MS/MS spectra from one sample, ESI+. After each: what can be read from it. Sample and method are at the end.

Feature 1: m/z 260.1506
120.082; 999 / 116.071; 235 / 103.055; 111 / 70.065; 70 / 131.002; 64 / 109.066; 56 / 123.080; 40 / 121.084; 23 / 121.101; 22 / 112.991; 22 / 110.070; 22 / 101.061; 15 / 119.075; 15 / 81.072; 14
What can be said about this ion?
Ion formula probably C12H22NO5+. Elutes at 2.5 min.
Peaks:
  120.082: C8H10N+
  116.071: C5H10NO2+
  109.066: C7H9O+
  103.055: C8H7+
  70.065: C4H8N+

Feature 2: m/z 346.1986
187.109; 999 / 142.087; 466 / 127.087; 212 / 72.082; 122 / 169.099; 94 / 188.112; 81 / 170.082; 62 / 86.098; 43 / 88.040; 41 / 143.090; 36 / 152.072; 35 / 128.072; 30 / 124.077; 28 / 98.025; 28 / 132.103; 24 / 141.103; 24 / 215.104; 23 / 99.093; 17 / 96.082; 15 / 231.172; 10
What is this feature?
[M+H]+ of C15H27N3O6; a weak lead is Asp-Val-Leu, CC(C)CC(NC(=O)C(NC(=O)C(N)CC(=O)O)C(C)C)C(=O)O or something close to it. Likely class: Polypeptides. Elutes at 3.0 min.
Peaks:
  187.109: C8H15N2O3+
  170.082: C8H12NO3+
  169.099: C8H13N2O2+
  142.087: C7H12NO2+
  127.087: C6H11N2O+
  88.040: C3H6NO2+
  86.098: C5H12N+
  72.082: C4H10N+
Candidates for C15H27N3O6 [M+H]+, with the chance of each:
  Asp-Val-Leu, CC(C)CC(NC(=O)C(NC(=O)C(N)CC(=O)O)C(C)C)C(=O)O: 0.18
  Asp-Val-Ile, CCC(C)C(NC(=O)C(NC(=O)C(N)CC(=O)O)C(C)C)C(=O)O: 0.08
  none of these: 0.74

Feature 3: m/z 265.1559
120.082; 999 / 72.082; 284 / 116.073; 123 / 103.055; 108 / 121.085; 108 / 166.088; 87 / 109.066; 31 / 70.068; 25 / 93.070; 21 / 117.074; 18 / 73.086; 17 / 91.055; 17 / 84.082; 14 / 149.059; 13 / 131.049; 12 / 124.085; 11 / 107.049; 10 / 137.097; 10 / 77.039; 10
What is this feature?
C14H21N2O3+; most likely C14H20N2O3 as [M+H]+. No structure assigned. Elutes at 2.2 min.
Peaks:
  166.088: C9H12NO2+
  120.082: C8H10N+
  116.073: C5H10NO2+
  103.055: C8H7+
  72.082: C4H10N+
Candidates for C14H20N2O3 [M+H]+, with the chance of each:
  Valylphenylalanine, CC(C)C(N)C(=O)NC(Cc1ccccc1)C(=O)O: 0.10
  none of these: 0.90

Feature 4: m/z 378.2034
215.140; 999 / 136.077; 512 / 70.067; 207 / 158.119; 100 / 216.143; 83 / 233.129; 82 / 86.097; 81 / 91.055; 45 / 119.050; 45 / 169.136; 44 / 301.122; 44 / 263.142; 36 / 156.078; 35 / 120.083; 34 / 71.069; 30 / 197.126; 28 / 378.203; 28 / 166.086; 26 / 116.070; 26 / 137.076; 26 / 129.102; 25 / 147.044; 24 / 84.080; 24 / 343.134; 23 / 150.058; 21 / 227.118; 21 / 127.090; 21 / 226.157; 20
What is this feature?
Likely Tyr-Pro-Val, CC(C)C(NC(=O)C1CCCN1C(=O)C(N)Cc1ccc(O)cc1)C(=O)O or a close isomer (C19H27N3O5, [M+H]+). Elutes at 3.0 min.
Peaks:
  378.203: precursor
  301.122: C16H17N2O4+
  233.129: C13H17N2O2+
  215.140: C10H19N2O3+
  158.119: C8H16NO2+
  136.077: C8H10NO+
  119.050: C8H7O+
  91.055: C7H7+
  86.097: C5H12N+
  70.067: C4H8N+
Candidates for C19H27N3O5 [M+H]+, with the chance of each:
  Tyr-Pro-Val, CC(C)C(NC(=O)C1CCCN1C(=O)C(N)Cc1ccc(O)cc1)C(=O)O: 0.74
  none of these: 0.26

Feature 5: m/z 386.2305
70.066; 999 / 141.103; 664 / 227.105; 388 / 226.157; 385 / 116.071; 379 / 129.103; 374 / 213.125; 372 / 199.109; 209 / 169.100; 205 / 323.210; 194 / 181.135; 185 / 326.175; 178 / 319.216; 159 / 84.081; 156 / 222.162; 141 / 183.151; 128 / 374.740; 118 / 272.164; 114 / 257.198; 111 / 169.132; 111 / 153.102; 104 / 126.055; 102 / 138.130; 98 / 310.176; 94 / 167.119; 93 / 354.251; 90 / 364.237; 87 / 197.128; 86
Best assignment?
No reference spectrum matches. Candidate ion formulas, none certain: C18H32N3O6+ (score 0.19, explains 90%). Losses from the precursor: C8H13NO5 to 183.151. Low-mass fragments fit 138.130 C9H16N+, 116.071 C5H10NO2+, 84.081 C5H10N+, 70.066 C4H8N+. Elutes at 3.1 min.

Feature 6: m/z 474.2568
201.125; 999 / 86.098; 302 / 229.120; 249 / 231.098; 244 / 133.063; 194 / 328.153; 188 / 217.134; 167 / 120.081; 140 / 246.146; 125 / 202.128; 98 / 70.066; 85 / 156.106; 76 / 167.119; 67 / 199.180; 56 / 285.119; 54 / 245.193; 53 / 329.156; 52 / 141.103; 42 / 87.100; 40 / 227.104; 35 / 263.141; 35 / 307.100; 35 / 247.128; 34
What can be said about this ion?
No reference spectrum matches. Formula: undetermined. Low-mass fragments fit 120.081 C8H10N+, 86.098 C5H12N+, 70.066 C4H8N+. Elutes at 2.8 min.

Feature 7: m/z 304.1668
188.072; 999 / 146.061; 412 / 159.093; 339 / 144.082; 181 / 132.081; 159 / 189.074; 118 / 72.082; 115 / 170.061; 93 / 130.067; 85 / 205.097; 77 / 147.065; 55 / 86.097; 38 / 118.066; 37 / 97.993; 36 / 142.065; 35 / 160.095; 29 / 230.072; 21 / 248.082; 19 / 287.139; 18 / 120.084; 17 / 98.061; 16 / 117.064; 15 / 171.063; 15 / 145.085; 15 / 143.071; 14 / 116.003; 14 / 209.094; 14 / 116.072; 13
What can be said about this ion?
[M+H]+ of C16H21N3O3; a weak lead is Val-trp, CC(C)C(N)C(=O)NC(Cc1c[nH]c2ccccc12)C(=O)O or something close to it. Likely class: Carboxylic acids and derivatives. Elutes at 3.0 min.
Peaks:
  188.072: C11H10NO2+
  170.061: C11H8NO+
  159.093: C10H11N2+
  146.061: C9H8NO+
  144.082: C10H10N+
  132.081: C9H10N+
  130.067: C9H8N+
  72.082: C4H10N+
Candidates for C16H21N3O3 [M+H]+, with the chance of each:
  Val-trp, CC(C)C(N)C(=O)NC(Cc1c[nH]c2ccccc12)C(=O)O: 0.62
  2-(2-aminopentanoylamino)-3-(1H-indol-3-yl)propanoic acid, CCCC(N)C(=O)NC(Cc1c[nH]c2ccccc12)C(=O)O: 0.07
  tryptophylvaline, CC(C)C(NC(=O)C(N)Cc1c[nH]c2ccccc12)C(=O)O: 0.04
  none of these: 0.27

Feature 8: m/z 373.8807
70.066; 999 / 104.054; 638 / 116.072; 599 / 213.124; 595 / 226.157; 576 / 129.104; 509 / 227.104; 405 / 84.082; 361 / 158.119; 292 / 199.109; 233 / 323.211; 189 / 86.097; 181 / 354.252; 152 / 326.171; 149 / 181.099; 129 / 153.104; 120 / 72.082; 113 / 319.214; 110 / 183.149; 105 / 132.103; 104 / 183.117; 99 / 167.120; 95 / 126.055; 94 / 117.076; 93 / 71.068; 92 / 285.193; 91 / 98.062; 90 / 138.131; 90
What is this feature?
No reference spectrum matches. Formula: undetermined. Low-mass fragments fit 167.120 C9H15N2O+, 153.104 C8H13N2O+, 132.103 C6H14NO2+, 116.072 C5H10NO2+, 98.062 C5H8NO+, 86.097 C5H12N+, 84.082 C5H10N+, 72.082 C4H10N+, 70.066 C4H8N+. Elutes at 3.0 min.

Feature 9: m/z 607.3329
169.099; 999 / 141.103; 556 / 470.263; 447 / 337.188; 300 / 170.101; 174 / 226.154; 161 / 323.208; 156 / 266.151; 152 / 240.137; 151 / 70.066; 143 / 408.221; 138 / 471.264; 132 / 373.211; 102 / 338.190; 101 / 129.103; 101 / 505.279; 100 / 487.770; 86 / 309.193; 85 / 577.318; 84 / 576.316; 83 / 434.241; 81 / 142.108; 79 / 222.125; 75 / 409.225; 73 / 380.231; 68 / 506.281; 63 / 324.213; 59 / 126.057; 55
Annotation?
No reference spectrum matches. Formula: undetermined. Low-mass fragments fit 126.057 C6H8NO2+, 70.066 C4H8N+. Elutes at 3.2 min.

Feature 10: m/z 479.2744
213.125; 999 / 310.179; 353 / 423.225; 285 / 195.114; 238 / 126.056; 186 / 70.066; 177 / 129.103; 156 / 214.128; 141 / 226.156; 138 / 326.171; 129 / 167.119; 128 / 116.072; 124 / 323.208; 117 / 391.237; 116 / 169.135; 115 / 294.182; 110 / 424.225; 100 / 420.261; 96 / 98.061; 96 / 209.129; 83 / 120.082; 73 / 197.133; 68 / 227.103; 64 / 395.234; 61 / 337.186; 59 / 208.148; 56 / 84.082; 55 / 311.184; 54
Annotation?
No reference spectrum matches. Formula: undetermined. Low-mass fragments fit 120.082 C8H10N+, 116.072 C5H10NO2+, 84.082 C5H10N+, 70.066 C4H8N+. Elutes at 3.2 min.

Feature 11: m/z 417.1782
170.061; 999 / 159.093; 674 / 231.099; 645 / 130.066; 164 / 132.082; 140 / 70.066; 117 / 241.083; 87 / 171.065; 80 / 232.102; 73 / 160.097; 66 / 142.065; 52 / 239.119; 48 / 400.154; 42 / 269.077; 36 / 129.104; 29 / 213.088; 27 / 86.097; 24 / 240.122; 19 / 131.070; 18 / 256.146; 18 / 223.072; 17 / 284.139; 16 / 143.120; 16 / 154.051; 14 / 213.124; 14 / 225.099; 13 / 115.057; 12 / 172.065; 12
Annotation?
Likely NC(Cc1c[nH]c2ccccc12)C(=O)N1CCCC1C(=O)NC(CC(=O)O)C(=O)O or a close isomer (C20H24N4O6, [M+H]+). Likely class: Carboxylic acids and derivatives. Elutes at 3.2 min.
Peaks:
  400.154: C20H22N3O6+
  241.083: C10H13N2O5+
  239.119: C15H15N2O+
  231.099: C9H15N2O5+
  170.061: C11H8NO+
  159.093: C10H11N2+
  142.065: C10H8N+
  132.082: C9H10N+
  130.066: C9H8N+
  70.066: C4H8N+
Candidates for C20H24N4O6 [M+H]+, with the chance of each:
  NC(Cc1c[nH]c2ccccc12)C(=O)N1CCCC1C(=O)NC(CC(=O)O)C(=O)O: 0.73
  none of these: 0.27

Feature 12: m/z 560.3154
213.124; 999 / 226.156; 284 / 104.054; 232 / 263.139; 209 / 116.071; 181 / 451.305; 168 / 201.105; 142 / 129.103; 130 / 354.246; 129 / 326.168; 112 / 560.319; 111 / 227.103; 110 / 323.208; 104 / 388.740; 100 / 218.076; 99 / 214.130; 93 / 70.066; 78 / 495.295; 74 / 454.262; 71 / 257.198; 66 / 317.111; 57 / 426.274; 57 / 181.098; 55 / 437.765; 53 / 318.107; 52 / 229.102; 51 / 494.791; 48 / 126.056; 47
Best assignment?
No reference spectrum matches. Formula: undetermined. Low-mass fragments fit 116.071 C5H10NO2+, 70.066 C4H8N+. Elutes at 3.1 min.

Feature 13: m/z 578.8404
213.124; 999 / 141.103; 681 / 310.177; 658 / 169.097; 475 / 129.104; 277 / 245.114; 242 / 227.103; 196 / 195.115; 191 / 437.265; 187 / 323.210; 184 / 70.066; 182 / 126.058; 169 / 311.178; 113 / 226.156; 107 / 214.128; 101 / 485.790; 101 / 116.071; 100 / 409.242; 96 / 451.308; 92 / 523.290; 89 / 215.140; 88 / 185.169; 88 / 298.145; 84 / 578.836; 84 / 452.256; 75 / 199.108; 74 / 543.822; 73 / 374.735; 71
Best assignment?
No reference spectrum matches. Formula: undetermined. Low-mass fragments fit 116.071 C5H10NO2+, 70.066 C4H8N+. Elutes at 3.1 min.

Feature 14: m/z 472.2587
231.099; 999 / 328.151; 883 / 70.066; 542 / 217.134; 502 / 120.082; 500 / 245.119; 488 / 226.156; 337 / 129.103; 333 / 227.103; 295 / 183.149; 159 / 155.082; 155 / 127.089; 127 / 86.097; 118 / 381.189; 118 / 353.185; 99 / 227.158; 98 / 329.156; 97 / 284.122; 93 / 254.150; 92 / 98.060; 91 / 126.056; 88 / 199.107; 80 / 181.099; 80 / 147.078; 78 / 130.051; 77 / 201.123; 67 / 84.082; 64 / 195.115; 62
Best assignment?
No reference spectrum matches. Formula: undetermined. Low-mass fragments fit 130.051 C5H8NO3+, 127.089 C6H11N2O+, 120.082 C8H10N+, 86.097 C5H12N+, 84.082 C5H10N+, 70.066 C4H8N+. Elutes at 3.2 min.

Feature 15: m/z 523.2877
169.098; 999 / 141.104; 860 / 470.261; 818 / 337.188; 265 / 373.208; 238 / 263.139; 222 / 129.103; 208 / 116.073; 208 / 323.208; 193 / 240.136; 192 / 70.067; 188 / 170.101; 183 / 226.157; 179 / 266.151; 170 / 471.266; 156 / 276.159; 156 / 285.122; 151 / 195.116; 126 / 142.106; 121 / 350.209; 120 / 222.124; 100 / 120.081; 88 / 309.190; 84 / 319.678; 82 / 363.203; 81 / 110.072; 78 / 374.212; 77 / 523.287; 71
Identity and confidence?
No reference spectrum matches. Formula: undetermined. Low-mass fragments fit 141.104 C7H13N2O+, 120.081 C8H10N+, 70.067 C4H8N+. Elutes at 3.1 min.

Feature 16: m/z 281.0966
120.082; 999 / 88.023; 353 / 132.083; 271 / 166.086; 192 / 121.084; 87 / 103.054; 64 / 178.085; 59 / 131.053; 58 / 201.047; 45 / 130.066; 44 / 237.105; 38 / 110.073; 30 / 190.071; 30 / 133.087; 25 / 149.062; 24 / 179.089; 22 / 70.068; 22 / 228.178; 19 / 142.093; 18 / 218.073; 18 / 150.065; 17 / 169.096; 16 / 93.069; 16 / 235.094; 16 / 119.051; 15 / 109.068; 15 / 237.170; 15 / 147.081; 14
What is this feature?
Likely 3-phenyl-2-(1,3-thiazolidine-4-carbonylamino)propanoic acid, O=C(O)C(Cc1ccccc1)NC(=O)C1CSCN1 or a close isomer (C13H16N2O3S, [M+H]+). Likely class: Carboxylic acids and derivatives. Elutes at 3.1 min.
Peaks:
  166.086: C9H12NO2+
  132.083: C9H10N+
  131.053: C6H11OS+
  130.066: C9H8N+
  120.082: C8H10N+
  103.054: C8H7+
  88.023: C3H6NS+
Candidates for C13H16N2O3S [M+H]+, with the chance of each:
  3-phenyl-2-(1,3-thiazolidine-4-carbonylamino)propanoic acid, O=C(O)C(Cc1ccccc1)NC(=O)C1CSCN1: 0.71
  none of these: 0.29

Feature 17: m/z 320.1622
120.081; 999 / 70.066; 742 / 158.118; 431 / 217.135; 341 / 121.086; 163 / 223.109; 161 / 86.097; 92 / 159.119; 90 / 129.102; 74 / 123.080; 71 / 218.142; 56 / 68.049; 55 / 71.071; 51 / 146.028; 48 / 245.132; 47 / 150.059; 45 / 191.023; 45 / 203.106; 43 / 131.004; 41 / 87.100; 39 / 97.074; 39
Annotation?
[M+H]+ of C16H21N3O4; a weak lead is Pro-Phe-Gly, O=C(O)CNC(=O)C(Cc1ccccc1)NC(=O)C1CCCN1 or something close to it. Elutes at 2.8 min.
Peaks:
  245.132: C14H17N2O2+
  223.109: C11H15N2O3+
  217.135: C13H17N2O+
  158.118: C8H16NO2+
  129.102: C6H13N2O+
  120.081: C8H10N+
  86.097: C5H12N+
  70.066: C4H8N+
Candidates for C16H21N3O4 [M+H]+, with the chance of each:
  Pro-Phe-Gly, O=C(O)CNC(=O)C(Cc1ccccc1)NC(=O)C1CCCN1: 0.37
  none of these: 0.63

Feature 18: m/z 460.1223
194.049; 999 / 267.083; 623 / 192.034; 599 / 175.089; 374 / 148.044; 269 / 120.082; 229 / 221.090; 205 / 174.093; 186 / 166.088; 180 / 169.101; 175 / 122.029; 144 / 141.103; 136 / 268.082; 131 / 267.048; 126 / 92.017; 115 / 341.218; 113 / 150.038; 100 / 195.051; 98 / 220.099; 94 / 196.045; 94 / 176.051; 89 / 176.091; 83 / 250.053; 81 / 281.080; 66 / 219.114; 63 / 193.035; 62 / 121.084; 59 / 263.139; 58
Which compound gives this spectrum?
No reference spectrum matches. Candidate ion formulas, none certain: C18H26N3O7S2+ (score 0.09, explains 92%). Low-mass fragments fit 120.082 C8H10N+. Elutes at 2.9 min.

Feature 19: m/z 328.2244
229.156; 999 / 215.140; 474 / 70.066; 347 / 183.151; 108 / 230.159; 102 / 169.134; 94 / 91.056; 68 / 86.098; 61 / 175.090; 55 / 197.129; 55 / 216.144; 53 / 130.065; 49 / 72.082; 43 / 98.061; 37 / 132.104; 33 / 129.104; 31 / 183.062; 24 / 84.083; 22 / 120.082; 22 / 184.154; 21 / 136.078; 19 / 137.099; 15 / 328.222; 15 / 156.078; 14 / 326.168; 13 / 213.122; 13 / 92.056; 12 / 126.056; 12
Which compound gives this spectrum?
[M+H]+ of C16H29N3O4; a weak lead is CCC(C)C(NC(=O)C1CCCN1C(=O)C(N)C(C)C)C(=O)O or something close to it. Elutes at 3.1 min.
Peaks:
  328.222: precursor
  229.156: C11H21N2O3+
  215.140: C10H19N2O3+
  197.129: C10H17N2O2+
  183.151: C10H19N2O+
  169.134: C9H17N2O+
  130.065: C9H8N+
  91.056: C7H7+
  86.098: C5H12N+
  72.082: C4H10N+
  70.066: C4H8N+
Candidates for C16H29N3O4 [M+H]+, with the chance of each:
  CCC(C)C(NC(=O)C1CCCN1C(=O)C(N)C(C)C)C(=O)O: 0.32
  Diprotin B, CC(C)CC(NC(=O)C1CCCN1C(=O)C(N)C(C)C)C(=O)O: 0.21
  Ile-Pro-Val, CCC(C)C(N)C(=O)N1CCCC1C(=O)NC(C(=O)O)C(C)C: 0.04
  none of these: 0.43

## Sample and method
Source given for the study: Homo sapiens
Acquired on: maXis
Study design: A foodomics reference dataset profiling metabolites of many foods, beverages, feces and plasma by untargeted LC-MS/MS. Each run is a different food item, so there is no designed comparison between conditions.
Sample metadata: material: pork.salami; method: C18 RP-UHPLC, positive polarity, Bruker maXis Impact; extract: ethanol
Study: CIAO C18-LC-MS/MS Positive Polarity
Keywords: fecal, plasma, food
MassIVE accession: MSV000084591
